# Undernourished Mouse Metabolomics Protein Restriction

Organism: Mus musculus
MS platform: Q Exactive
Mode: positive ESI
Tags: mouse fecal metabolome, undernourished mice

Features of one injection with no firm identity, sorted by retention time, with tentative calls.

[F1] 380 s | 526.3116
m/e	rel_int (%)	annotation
55.054	10	C4H7+
57.034	10	C3H5O+
57.070	37	C4H9+
60.045	10	C2H6NO+
67.054	15	C5H7+
69.070	16	C5H9+
71.085	25	C5H11+
79.054	8	C6H7+
81.070	26	C6H9+
85.101	12	C6H13+
88.039	75	C3H6NO2+
91.054	8	C7H7+
93.070	10	C7H9+
95.086	21	C7H11+
97.101	9	C7H13+
98.984	29	H4O4P+
105.070	8	C8H9+
106.050	27	C3H8NO3+
107.049	8	C7H7O+
107.085	9	C8H11+
109.101	13	C8H13+
121.101	6	C9H13+
149.096	8	C10H13O+
155.010	24	C3H8O5P+
267.268	9	C18H35O+
341.304	100	C21H41O3+
354.300	6	C21H40NO3+
421.273	17
Annotation: Tentatively the lipid LPS 18:0 (C24H48NO9P, [M+H]+). Confidence 0.68.

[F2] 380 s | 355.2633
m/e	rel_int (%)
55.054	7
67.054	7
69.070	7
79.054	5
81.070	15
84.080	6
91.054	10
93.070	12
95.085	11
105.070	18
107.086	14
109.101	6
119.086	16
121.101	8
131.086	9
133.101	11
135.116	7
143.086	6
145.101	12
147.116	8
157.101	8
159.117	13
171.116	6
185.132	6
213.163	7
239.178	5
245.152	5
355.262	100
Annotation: Small ions: 171.116 C13H15+, 159.117 C12H15+, 157.101 C12H13+, 147.116 C11H15+, 145.101 C11H13+, 143.086 C11H11+, 135.116 C10H15+, 133.101 C10H13+, 131.086 C10H11+, 121.101 C9H13+, 119.086 C9H11+, 109.101 C8H13+, 107.086 C8H11+, 105.070 C8H9+, 95.085 C7H11+, 93.070 C7H9+, 91.054 C7H7+, 84.080 C5H10N+, 81.070 C6H9+, 79.054 C6H7+, 69.070 C5H9+, 67.054 C5H7+, 55.054 C4H7+. No confident formula. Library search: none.

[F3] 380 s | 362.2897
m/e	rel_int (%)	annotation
55.054	48	C4H7+
57.034	22	C3H5O+
67.054	95	C5H7+
69.070	22	C5H9+
71.086	18	C5H11+
79.054	26	C6H7+
81.070	51	C6H9+
83.085	33	C6H11+
91.054	16	C7H7+
93.070	31	C7H9+
95.085	25	C7H11+
97.065	12	C6H9O+
97.101	25	C7H13+
99.080	26	C6H11O+
107.085	22	C8H11+
109.101	100	C8H13+
121.101	17	C9H13+
125.096	37	C8H13O+
149.132	13	C11H17+
151.112	15	C10H15O+
155.107	29	C9H15O2+
173.117	94	C9H17O3+
187.133	85	C10H19O3+
195.138	29	C12H19O2+
203.127	42	C10H19O4+
227.164	13
277.216	54	C18H29O2+ loss of CH11NO3
309.241	27	C19H33O3+ loss of 2 H2O + NH3
Annotation: C19H40NO5+; most likely C19H36O5 as [M+NH4]+. No structure assigned. Confidence 0.98.

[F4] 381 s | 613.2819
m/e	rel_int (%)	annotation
81.070	11	C6H9+
93.070	10	C7H9+
95.085	9	C7H11+
105.070	7	C8H9+
107.086	9	C8H11+
109.101	7	C8H13+
119.085	11	C9H11+
126.022	78	C2H8NO3S+
131.085	9	C10H11+
133.101	8	C10H13+
145.101	10	C11H13+
157.101	11	C12H13+
159.117	13	C12H15+
171.117	9	C13H15+
183.117	7	C14H15+
185.132	10	C14H17+
199.148	10	C15H19+
208.064	13	C7H14NO4S+
209.132	18
213.164	10	C16H21+
227.143	13	C16H19O+
227.178	7
319.241	20
337.251	33
462.266	100
480.277	65
498.287	38
516.297	15	C26H46NO7S+ loss of H3NO3S
Annotation: Composition C26H49N2O10S2+; not identified further. Confidence 0.97.

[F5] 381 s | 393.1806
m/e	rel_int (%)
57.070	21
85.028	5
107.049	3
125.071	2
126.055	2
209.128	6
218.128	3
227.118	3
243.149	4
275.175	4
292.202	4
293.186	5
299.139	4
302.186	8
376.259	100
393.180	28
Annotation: Ion formula probably C23H25N2O4+. This scan alone may not settle the call. Some main peaks are unassigned, so the spectrum may be mixed.

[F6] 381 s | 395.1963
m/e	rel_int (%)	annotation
57.070	17	C4H9+
58.073	6
67.054	5	C5H7+
79.054	7	C6H7+
85.028	5	C4H5O2+
95.085	5	C7H11+
96.081	5	C6H10N+
107.049	33	C7H7O+
120.081	9	C8H10N+
124.076	15	C7H10NO+
152.071	4	C8H10NO2+
198.091	15	C13H12NO+
210.132	5
212.107	29	C14H14NO+
226.122	27	C15H16NO+
229.133	33	C14H17N2O+
254.117	5	C16H16NO2+
271.120	70	C16H17NO3+•
271.143	4	C16H19N2O2+
272.128	46	C16H18NO3+
273.124	5
288.147	8	C16H20N2O3+•
289.154	53	C16H21N2O3+
293.205	5
303.189	7
377.262	66
378.264	31
395.195	100	C23H27N2O4+ (precursor)
Annotation: Ion formula probably C23H27N2O4+. Confidence 0.65.

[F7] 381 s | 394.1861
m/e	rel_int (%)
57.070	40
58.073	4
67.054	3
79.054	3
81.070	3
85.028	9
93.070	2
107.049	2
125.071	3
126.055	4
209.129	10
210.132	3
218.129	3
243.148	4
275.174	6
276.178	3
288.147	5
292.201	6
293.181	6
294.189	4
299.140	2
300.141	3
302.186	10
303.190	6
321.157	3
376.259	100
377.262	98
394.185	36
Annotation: Small ions: 85.028 C4H5O2+, 57.070 C4H9+. No confident formula. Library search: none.

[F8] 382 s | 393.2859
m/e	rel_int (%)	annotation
57.071	13
107.051	3
179.034	7
209.128	6	C11H17N2O2+
218.128	2
243.149	4
275.174	4
287.091	3
292.201	4	C16H26N3O2+
293.186	5	C16H25N2O3+
299.092	3
299.140	4
302.186	8
376.259	100	C21H34N3O3+ loss of NH3
Annotation: Tentatively CC(C)(C)C(=O)Nc1cc(NC(=O)C(C)(C)C)cc(NC(=O)C(C)(C)C)c1 (C21H33N3O3, [M+NH4]+). Likely class: Benzene and substituted derivatives. This scan alone may not settle the call. Confidence 0.55.
Possible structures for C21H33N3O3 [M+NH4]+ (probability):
- CC(C)(C)C(=O)Nc1cc(NC(=O)C(C)(C)C)cc(NC(=O)C(C)(C)C)c1, p=55%
- not listed, p=45%

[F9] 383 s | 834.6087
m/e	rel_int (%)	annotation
81.070	7	C6H9+
93.070	5	C7H9+
95.085	6	C7H11+
105.070	7	C8H9+
107.085	8	C8H11+
119.086	8	C9H11+
131.085	4	C10H11+
133.101	6	C10H13+
145.101	7	C11H13+
147.117	7	C11H15+
157.101	4
159.117	9	C12H15+
161.132	4	C12H17+
171.117	3
185.133	5	C14H17+
199.148	7	C15H19+
213.164	9	C16H21+
227.143	4
227.179	4	C17H23+
239.179	4
245.153	5	C16H21O2+
254.203	4
319.241	3
337.251	6
355.262	100	C24H35O2+
373.273	62	C24H37O3+
391.284	6	C24H39O4+
426.321	28	C24H44NO5+
Annotation: Tentatively cholic acid, CC(CCC(=O)O)C1CCC2C3C(O)CC4CC(O)CCC4(C)C3CC(O)C12C (C24H40O5, [2M+NH4]+). Likely class: Steroids and steroid derivatives. This ion alone may not settle the call. Confidence 0.53.

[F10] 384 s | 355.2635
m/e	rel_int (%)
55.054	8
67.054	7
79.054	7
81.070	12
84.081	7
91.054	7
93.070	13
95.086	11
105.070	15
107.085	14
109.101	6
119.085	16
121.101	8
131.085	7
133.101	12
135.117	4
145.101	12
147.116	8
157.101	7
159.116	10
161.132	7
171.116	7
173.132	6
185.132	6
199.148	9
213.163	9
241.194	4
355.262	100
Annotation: Small ions: 173.132 C13H17+, 171.116 C13H15+, 161.132 C12H17+, 159.116 C12H15+, 157.101 C12H13+, 147.116 C11H15+, 145.101 C11H13+, 135.117 C10H15+, 133.101 C10H13+, 131.085 C10H11+, 121.101 C9H13+, 119.085 C9H11+, 109.101 C8H13+, 107.085 C8H11+, 105.070 C8H9+, 95.086 C7H11+, 93.070 C7H9+, 91.054 C7H7+, 84.081 C5H10N+, 81.070 C6H9+, 79.054 C6H7+, 67.054 C5H7+, 55.054 C4H7+. No confident formula. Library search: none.

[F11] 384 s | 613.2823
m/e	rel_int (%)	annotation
81.070	10	C6H9+
93.070	8	C7H9+
95.085	9	C7H11+
105.070	12	C8H9+
107.085	10	C8H11+
119.086	8	C9H11+
126.022	78	C2H8NO3S+
131.085	6	C10H11+
133.101	8	C10H13+
145.101	10	C11H13+
147.117	7	C11H15+
157.101	11	C12H13+
159.117	14	C12H15+
171.117	6	C13H15+
183.116	7	C14H15+
185.133	9	C14H17+
199.148	12	C15H19+
208.064	12	C7H14NO4S+
209.132	16
213.163	10	C16H21+
227.143	14	C16H19O+
227.177	6
319.242	20
337.252	37
462.267	100
480.277	62
498.288	44
516.299	16	C26H46NO7S+ loss of H3NO3S
Annotation: Composition C26H49N2O10S2+; not identified further. Confidence 0.97.

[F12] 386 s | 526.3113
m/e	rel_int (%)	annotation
55.054	9	C4H7+
57.034	7	C3H5O+
57.070	36	C4H9+
60.045	9	C2H6NO+
67.054	13	C5H7+
69.070	17	C5H9+
71.086	31	C5H11+
79.054	6	C6H7+
81.070	18	C6H9+
83.085	6	C6H11+
85.101	13	C6H13+
88.039	67	C3H6NO2+
91.054	7	C7H7+
93.070	12	C7H9+
95.085	25	C7H11+
97.101	9	C7H13+
98.984	32	H4O4P+
105.070	6	C8H9+
106.050	35	C3H8NO3+
107.049	7	C7H7O+
107.085	6	C8H11+
109.101	13	C8H13+
121.101	6	C9H13+
149.096	9	C10H13O+
155.010	30	C3H8O5P+
341.304	100	C21H41O3+
354.300	9	C21H40NO3+
421.272	21	C21H42O6P+
Annotation: Tentatively the lipid LPS 18:0 (C24H48NO9P, [M+H]+). Confidence 0.68.

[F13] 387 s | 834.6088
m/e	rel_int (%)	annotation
79.054	4
81.070	7	C6H9+
93.070	5	C7H9+
95.085	7	C7H11+
105.070	8	C8H9+
107.085	9	C8H11+
109.101	4
119.085	8	C9H11+
121.101	5	C9H13+
133.101	6	C10H13+
145.101	9	C11H13+
147.117	5	C11H15+
157.102	4	C12H13+
159.117	10	C12H15+
161.132	4	C12H17+
171.116	4	C13H15+
173.132	4	C13H17+
185.132	4	C14H17+
199.147	7	C15H19+
209.132	4
213.163	11	C16H21+
227.178	5	C17H23+
245.153	7	C16H21O2+
337.252	6	C24H33O+
355.262	100	C24H35O2+
373.273	72	C24H37O3+
391.283	6	C24H39O4+
426.320	25	C24H44NO5+
Annotation: Tentatively cholic acid, CC(CCC(=O)O)C1CCC2C3C(O)CC4CC(O)CCC4(C)C3CC(O)C12C (C24H40O5, [2M+NH4]+). Likely class: Steroids and steroid derivatives. This ion alone may not settle the call. Confidence 0.53.

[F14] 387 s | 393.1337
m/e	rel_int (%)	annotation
57.070	20	C4H9+
85.028	47	C4H5O2+
107.049	33	C7H7O+
110.071	27
147.044	9	C9H7O2+
149.023	9	C8H5O3+
156.077	9
167.034	15	C8H7O4+
179.034	82	C9H7O4+
180.080	14
196.076	15
197.044	22	C9H9O5+
226.122	8
227.118	20
229.133	9
243.149	20
256.120	7
271.119	12
287.091	36	C16H15O5+
299.091	54	C17H15O5+ loss of C6H6O
299.138	61
302.185	10
305.128	10
317.164	6
319.143	15
320.152	8
333.159	14
376.258	100
Annotation: Composition C23H21O6+; not identified further. This scan alone may not settle the call. Confidence 0.95.

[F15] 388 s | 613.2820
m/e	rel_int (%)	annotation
81.070	11	C6H9+
93.070	9	C7H9+
95.085	8	C7H11+
105.070	9	C8H9+
107.085	11	C8H11+
119.085	10	C9H11+
126.022	81	C2H8NO3S+
131.086	7	C10H11+
133.101	8	C10H13+
143.085	7	C11H11+
145.101	10	C11H13+
157.101	11	C12H13+
159.117	12	C12H15+
171.116	8	C13H15+
183.117	7	C14H15+
185.132	8	C14H17+
199.148	14	C15H19+
208.063	11	C7H14NO4S+
209.132	19
213.163	10	C16H21+
227.143	18	C16H19O+
227.178	7
319.241	20
337.252	38
462.266	100
480.277	57
498.287	39
516.298	15	C26H46NO7S+ loss of H3NO3S
Annotation: Composition C26H49N2O10S2+; not identified further. Confidence 0.97.

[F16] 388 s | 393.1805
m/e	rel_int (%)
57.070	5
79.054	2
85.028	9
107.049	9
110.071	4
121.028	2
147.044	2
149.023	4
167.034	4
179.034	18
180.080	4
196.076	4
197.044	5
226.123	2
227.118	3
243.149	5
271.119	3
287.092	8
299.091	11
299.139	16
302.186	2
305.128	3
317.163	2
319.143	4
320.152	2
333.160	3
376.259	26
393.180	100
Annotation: Reads as calcium adduct ion (CaC17H29N4O4+). Confidence 0.67.

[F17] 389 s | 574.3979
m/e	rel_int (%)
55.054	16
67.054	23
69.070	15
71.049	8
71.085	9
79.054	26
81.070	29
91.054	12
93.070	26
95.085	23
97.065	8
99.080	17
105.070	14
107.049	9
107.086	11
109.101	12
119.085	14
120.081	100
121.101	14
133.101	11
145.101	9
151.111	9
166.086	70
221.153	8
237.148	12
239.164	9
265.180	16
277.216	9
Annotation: Small ions: 151.111 C10H15O+, 145.101 C11H13+, 133.101 C10H13+, 121.101 C9H13+, 120.081 C8H10N+, 119.085 C9H11+, 109.101 C8H13+, 107.086 C8H11+, 107.049 C7H7O+, 105.070 C8H9+, 99.080 C6H11O+, 97.065 C6H9O+, 95.085 C7H11+, 93.070 C7H9+, 91.054 C7H7+, 81.070 C6H9+, 79.054 C6H7+, 71.085 C5H11+, 71.049 C4H7O+, 69.070 C5H9+, 67.054 C5H7+, 55.054 C4H7+. No confident formula. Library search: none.

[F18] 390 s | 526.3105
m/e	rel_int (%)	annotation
55.054	11	C4H7+
57.034	6	C3H5O+
57.070	36	C4H9+
60.044	10	C2H6NO+
67.054	14	C5H7+
69.070	11	C5H9+
71.085	25	C5H11+
79.054	6	C6H7+
81.070	18	C6H9+
83.085	10	C6H11+
85.101	13	C6H13+
88.039	76	C3H6NO2+
91.054	6	C7H7+
93.070	9	C7H9+
95.085	23	C7H11+
97.101	6	C7H13+
98.984	31	H4O4P+
106.050	22	C3H8NO3+
107.085	6	C8H11+
109.065	5	C7H9O+
109.101	11	C8H13+
121.101	6	C9H13+
149.096	11	C10H13O+
155.010	23	C3H8O5P+
189.127	6	C13H17O+
341.304	100	C21H41O3+
354.299	9	C21H40NO3+
421.271	24	C21H42O6P+
Annotation: Tentatively the lipid LPS 18:0 (C24H48NO9P, [M+H]+). Confidence 0.68.

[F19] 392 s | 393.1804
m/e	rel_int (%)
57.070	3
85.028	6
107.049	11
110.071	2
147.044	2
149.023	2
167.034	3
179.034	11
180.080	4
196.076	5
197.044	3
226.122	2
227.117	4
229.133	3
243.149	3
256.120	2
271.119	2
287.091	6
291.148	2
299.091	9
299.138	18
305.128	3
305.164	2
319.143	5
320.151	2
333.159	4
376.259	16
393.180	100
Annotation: Reads as calcium adduct ion (CaC17H29N4O4+). Confidence 0.67.
